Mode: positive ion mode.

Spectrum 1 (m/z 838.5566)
678.4400 <1757> 677.4364 <3945> [C31H65O15+] 529.3732 <1476> [C29H53O8+] 300.0618 <1459> 299.0612 <8105> [C9H15O11+]
291.2313 <2169> [C19H31O2+] 247.2051 <1917> [C17H27O+] 237.0867 <1879> 193.0970 <5840> 165.0909 <1555> [C10H13O2+]
155.0701 <2673> 147.1014 <2717> [C7H15O3+] 133.0859 <4819> [C6H13O3+] 121.0649 <2238> [C8H9O+] 103.0757 <10000> [C5H11O2+]
89.0602 <6758> [C4H9O2+] 87.0446 <1617> [C4H7O2+] 85.1017 <1411> [C6H13+]
Call: Best ion formula, uncertain: C42H80NO15+. A better scan would help confirm this. Eluted at 453 s.

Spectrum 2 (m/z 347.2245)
161.0266 <906> [C6H9O3S+] 144.0195 <837> 143.0161 <10000> [C6H7O2S+] 133.0318 <663> [C5H9O2S+] 123.0918 <1995>
115.0214 <3762> [C5H7OS+] 105.0008 <631> [C3H5O2S+] 89.0060 <9619> [C3H5OS+]
Call: Tentatively 3-(3-dodecoxy-3-oxopropyl)sulfanylpropanoic acid, CCCCCCCCCCCCOC(=O)CCSCCC(=O)O or a related isomer (C18H34O4S, [M+H]+). Eluted at 454 s.
Structure candidates for C18H34O4S [M+H]+, most likely first: 3-(3-dodecoxy-3-oxopropyl)sulfanylpropanoic acid, CCCCCCCCCCCCOC(=O)CCSCCC(=O)O, p=61% | other, p=39%

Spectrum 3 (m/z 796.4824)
301.0592 <2013> 300.0620 <2783> 299.0614 <4497> [C9H15O11+] 240.0950 <475> 239.0947 <2042>
217.1069 <462> [C10H17O5+] 173.0807 <575> 155.0702 <1764> 147.1015 <2400> [C7H15O3+] 147.0471 <753>
133.0859 <1278> [C6H13O3+] 117.0912 <441> [C6H13O2+] 111.0443 <528> [C6H7O2+] 104.0790 <589> 103.0757 <10000> [C5H11O2+]
91.0579 <475> 89.0602 <2181> [C4H9O2+] 87.0445 <652> [C4H7O2+]
Call: Best ion formula, uncertain: C35H74NO18+. A better scan would help confirm this. Eluted at 454 s.

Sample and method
Organism: Homo sapiens
Instrument: Q Exactive
Preparation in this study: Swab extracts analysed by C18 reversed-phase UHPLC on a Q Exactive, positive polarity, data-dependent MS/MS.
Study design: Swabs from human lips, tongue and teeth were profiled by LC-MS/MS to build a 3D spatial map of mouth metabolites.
Material: mouth swab
Method: C18 RP-UHPLC, Q Exactive, positive mode
Study: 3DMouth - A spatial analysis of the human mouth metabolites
Keywords: Human, Swab, Mouth, Teeth
MassIVE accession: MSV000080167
